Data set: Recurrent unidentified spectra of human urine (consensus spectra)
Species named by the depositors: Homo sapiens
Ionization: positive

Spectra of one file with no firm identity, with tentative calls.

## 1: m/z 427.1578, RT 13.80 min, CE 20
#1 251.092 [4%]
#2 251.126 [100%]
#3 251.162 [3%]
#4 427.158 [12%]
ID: C18H28NaO10+; most likely C18H28O10 as [M+Na]+. No structure assigned.
Peaks:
251.092 C13H15O5+
251.126 C12H20NaO4+
427.158 C18H28NaO10+ (precursor)

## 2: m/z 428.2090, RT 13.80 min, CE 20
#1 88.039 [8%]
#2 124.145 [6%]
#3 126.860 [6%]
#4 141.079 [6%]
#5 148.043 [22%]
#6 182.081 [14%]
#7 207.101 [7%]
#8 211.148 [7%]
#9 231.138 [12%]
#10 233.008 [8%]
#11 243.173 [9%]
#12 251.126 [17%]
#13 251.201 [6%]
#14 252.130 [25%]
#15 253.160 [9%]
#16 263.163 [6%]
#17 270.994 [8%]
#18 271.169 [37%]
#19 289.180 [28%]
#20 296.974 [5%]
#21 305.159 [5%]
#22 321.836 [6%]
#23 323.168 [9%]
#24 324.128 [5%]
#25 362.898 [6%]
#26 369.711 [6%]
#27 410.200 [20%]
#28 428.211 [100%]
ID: C21H34NO6S+; most likely C21H33NO6S as [M+H]+. No structure assigned.
Peaks:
88.039 C3H6NO2+
148.043 C5H10NO2S+
182.081 C9H12NO3+
207.101 C12H15O3+
211.148 C16H19+
231.138 C15H19O2+
251.201 C16H27O2+
253.160 C18H21O+
271.169 C18H23O2+
289.180 C18H25O3+
323.168 C18H27O3S+
324.128 C16H22NO4S+
410.200 C21H32NO5S+
428.211 C21H34NO6S+ (precursor)

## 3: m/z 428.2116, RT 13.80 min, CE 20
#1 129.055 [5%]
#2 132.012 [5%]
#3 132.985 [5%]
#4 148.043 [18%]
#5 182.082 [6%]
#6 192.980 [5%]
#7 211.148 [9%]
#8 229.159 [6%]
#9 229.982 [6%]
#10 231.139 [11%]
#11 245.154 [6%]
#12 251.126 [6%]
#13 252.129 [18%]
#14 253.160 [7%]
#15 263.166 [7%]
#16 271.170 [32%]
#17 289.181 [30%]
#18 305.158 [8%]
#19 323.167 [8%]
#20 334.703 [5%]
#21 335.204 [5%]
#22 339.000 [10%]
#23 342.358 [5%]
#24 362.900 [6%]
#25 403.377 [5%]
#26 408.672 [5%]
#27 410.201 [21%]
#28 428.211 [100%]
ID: C21H34NO6S+; most likely C21H33NO6S as [M+H]+. No structure assigned.
Peaks:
129.055 C6H9O3+
132.012 C4H6NO2S+
148.043 C5H10NO2S+
182.082 C9H12NO3+
192.980 C5H5O6S+
211.148 C16H19+
229.159 C16H21O+
231.139 C15H19O2+
245.154 C16H21O2+
253.160 C18H21O+
271.170 C18H23O2+
289.181 C18H25O3+
305.158 C18H25O2S+
323.167 C18H27O3S+
335.204 C20H31O2S+
410.201 C21H32NO5S+
428.211 C21H34NO6S+ (precursor)

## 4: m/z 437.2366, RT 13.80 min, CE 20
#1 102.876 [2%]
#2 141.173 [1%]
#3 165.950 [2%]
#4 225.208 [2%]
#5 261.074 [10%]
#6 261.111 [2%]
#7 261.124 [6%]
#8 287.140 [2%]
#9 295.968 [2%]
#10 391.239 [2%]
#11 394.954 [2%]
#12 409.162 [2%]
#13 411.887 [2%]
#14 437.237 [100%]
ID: Ion formula probably C18H38NaO10+. Another ion of the same compound would help confirm this.

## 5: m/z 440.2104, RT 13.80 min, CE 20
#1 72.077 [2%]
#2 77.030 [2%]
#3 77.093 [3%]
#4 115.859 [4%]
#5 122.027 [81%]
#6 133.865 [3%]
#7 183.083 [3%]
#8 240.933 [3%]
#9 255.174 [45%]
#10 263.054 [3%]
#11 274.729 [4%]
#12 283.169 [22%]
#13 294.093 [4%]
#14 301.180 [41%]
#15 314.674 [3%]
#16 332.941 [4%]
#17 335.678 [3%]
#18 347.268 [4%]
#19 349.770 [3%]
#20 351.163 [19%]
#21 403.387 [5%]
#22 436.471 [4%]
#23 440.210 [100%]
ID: Ion formula probably C22H34NO6S+.
Peaks:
122.027 C3H8NO2S+
255.174 C18H23O+
283.169 C19H23O2+
301.180 C19H25O3+
351.163 C19H27O4S+
440.210 C22H34NO6S+ (precursor)

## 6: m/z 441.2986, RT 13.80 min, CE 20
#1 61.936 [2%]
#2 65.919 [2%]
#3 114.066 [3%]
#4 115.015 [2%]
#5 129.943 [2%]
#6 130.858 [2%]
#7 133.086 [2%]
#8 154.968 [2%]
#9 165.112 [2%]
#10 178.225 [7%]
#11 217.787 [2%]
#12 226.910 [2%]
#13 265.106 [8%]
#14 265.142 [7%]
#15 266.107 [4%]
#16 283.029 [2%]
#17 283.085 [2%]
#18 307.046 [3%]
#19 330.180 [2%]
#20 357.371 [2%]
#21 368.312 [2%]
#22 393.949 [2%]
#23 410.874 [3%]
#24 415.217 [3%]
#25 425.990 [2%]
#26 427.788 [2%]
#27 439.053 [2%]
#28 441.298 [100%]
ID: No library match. No confident formula. By mass alone: 133.086 C6H13O3+, 114.066 C4H8N3O+.

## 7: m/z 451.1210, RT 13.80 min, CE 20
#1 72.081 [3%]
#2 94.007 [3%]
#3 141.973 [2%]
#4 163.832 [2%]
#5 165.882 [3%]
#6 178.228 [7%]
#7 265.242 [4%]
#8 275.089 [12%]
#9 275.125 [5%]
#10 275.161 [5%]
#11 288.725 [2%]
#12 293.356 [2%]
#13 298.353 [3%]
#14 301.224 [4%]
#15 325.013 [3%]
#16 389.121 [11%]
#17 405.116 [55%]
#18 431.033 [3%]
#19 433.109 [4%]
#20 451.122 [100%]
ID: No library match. Tentative formulas, best first: C17H27N2O8S2+ (score 0.46, explains 50%). Precursor loses CH2O2 to 405.116, C6H8O6 to 275.089. By mass alone: 72.081 C4H10N+.

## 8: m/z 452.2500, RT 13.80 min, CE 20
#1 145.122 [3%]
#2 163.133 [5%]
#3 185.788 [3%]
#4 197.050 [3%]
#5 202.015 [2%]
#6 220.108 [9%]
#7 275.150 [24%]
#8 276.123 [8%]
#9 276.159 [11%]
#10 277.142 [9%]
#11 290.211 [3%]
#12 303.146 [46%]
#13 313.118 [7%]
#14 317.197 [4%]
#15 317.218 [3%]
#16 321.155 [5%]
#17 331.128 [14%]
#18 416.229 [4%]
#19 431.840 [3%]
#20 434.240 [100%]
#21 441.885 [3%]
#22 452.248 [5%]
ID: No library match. No confident formula. Precursor loses H2O to 434.240.

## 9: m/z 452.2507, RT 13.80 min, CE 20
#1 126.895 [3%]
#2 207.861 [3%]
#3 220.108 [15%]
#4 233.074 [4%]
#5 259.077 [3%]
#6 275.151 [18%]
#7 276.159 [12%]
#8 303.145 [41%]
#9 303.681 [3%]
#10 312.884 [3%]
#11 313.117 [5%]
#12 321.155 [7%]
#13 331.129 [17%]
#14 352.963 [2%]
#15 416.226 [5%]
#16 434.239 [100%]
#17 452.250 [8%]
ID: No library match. No confident formula. Precursor loses H2O to 434.239.

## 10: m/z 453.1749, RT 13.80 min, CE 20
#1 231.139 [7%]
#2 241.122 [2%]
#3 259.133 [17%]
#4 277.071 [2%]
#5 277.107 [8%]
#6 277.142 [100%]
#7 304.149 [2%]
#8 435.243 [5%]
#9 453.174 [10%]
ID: Ion formula probably C22H29O10+. A better scan would help confirm this.

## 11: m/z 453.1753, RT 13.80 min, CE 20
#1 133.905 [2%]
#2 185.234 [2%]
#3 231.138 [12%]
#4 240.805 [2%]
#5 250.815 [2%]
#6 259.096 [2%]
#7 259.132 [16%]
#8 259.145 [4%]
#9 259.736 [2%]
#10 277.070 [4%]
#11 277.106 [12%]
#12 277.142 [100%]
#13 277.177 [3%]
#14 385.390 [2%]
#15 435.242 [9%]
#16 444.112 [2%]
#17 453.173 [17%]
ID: Ion formula probably C22H29O10+. A better scan would help confirm this.

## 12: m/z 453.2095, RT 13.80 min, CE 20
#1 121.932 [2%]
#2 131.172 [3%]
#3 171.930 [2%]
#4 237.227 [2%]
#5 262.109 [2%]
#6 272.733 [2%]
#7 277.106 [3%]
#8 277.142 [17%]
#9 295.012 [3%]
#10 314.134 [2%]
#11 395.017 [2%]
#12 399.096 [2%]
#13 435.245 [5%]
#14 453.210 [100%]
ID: Ion formula probably C18H38KO10+. Another ion of the same compound would help confirm this.

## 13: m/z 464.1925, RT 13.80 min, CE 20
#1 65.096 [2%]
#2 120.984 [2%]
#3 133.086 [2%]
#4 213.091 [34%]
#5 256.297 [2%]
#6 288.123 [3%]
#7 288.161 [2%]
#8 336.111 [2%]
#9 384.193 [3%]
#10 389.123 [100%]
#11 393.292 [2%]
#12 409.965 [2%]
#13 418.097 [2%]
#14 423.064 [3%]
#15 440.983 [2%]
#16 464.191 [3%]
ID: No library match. Tentative formulas, best first: C23H30NO9+ (score 0.66, explains 52%). Under C23H30NO9+: peaks explained: 389.123 C20H21O8+, 213.091 C14H13O2+.

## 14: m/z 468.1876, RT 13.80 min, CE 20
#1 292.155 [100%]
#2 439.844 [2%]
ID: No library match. Tentative formulas, best first: C22H30NO10+ (score 0.20, explains 47%). Precursor loses C6H8O6 to 292.155.

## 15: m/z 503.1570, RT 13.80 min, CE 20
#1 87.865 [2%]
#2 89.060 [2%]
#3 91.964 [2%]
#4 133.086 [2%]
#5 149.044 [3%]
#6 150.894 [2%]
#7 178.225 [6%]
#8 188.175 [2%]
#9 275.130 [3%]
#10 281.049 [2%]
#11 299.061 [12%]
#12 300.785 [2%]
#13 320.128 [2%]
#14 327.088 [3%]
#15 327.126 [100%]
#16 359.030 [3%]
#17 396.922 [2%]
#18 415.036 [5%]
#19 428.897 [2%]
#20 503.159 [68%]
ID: Tentatively O=C(O)C1OC(Oc2cnc3c(c2)CCc2cc(Cl)ccc2C3=C2CCNCC2)C(O)C(O)C1O or a related isomer (C25H27ClN2O7, [M+H]+). Likely class: Organooxygen compounds.
Candidates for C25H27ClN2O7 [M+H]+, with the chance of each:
O=C(O)C1OC(Oc2cnc3c(c2)CCc2cc(Cl)ccc2C3=C2CCNCC2)C(O)C(O)C1O (0.67)
something else (0.33)
Peaks:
327.126 C19H20ClN2O+
503.159 C25H28ClN2O7+ (precursor)

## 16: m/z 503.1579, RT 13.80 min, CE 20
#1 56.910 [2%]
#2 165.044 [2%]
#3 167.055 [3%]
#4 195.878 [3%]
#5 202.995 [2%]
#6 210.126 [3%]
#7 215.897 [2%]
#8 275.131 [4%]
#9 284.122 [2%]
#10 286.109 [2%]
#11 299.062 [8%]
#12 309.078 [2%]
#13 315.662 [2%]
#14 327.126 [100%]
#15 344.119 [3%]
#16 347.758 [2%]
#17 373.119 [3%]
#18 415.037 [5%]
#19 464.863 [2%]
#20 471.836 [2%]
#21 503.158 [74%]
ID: Tentatively O=C(O)C1OC(Oc2cnc3c(c2)CCc2cc(Cl)ccc2C3=C2CCNCC2)C(O)C(O)C1O or a related isomer (C25H27ClN2O7, [M+H]+). Likely class: Organooxygen compounds.
Candidates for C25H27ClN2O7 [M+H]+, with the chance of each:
O=C(O)C1OC(Oc2cnc3c(c2)CCc2cc(Cl)ccc2C3=C2CCNCC2)C(O)C(O)C1O (0.67)
something else (0.33)
Peaks:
327.126 C19H20ClN2O+
503.158 C25H28ClN2O7+ (precursor)

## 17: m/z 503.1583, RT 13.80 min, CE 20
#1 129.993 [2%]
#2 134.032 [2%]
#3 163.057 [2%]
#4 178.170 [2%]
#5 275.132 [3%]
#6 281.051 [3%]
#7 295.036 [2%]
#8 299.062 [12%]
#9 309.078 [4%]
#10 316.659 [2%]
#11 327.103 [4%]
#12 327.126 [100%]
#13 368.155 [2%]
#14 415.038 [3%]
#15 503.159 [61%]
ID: Tentatively O=C(O)C1OC(Oc2cnc3c(c2)CCc2cc(Cl)ccc2C3=C2CCNCC2)C(O)C(O)C1O or a related isomer (C25H27ClN2O7, [M+H]+). Likely class: Organooxygen compounds.
Candidates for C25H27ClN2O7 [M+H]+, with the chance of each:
O=C(O)C1OC(Oc2cnc3c(c2)CCc2cc(Cl)ccc2C3=C2CCNCC2)C(O)C(O)C1O (0.68)
something else (0.32)
Peaks:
327.126 C19H20ClN2O+
503.159 C25H28ClN2O7+ (precursor)

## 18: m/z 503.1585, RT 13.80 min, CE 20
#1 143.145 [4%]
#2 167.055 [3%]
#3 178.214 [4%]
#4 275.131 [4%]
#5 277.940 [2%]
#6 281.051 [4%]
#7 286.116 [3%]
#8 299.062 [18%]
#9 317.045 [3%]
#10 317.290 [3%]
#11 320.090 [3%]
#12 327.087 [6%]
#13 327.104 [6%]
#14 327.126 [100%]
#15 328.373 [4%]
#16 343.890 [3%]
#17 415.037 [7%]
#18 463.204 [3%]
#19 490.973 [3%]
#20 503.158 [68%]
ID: Tentatively O=C(O)C1OC(Oc2cnc3c(c2)CCc2cc(Cl)ccc2C3=C2CCNCC2)C(O)C(O)C1O or a related isomer (C25H27ClN2O7, [M+H]+). Likely class: Organooxygen compounds.
Candidates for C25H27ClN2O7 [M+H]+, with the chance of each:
O=C(O)C1OC(Oc2cnc3c(c2)CCc2cc(Cl)ccc2C3=C2CCNCC2)C(O)C(O)C1O (0.66)
something else (0.34)
Peaks:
275.131 C16H20ClN2+
327.087 C18H15O6+
327.126 C19H20ClN2O+
503.158 C25H28ClN2O7+ (precursor)

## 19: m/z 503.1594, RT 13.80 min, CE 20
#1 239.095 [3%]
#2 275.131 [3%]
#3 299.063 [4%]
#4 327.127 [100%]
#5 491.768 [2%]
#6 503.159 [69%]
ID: Tentatively O=C(O)C1OC(Oc2cnc3c(c2)CCc2cc(Cl)ccc2C3=C2CCNCC2)C(O)C(O)C1O or a related isomer (C25H27ClN2O7, [M+H]+).
Candidates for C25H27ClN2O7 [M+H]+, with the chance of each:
O=C(O)C1OC(Oc2cnc3c(c2)CCc2cc(Cl)ccc2C3=C2CCNCC2)C(O)C(O)C1O (0.69)
something else (0.31)
Peaks:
327.127 C19H20ClN2O+
503.159 C25H28ClN2O7+ (precursor)
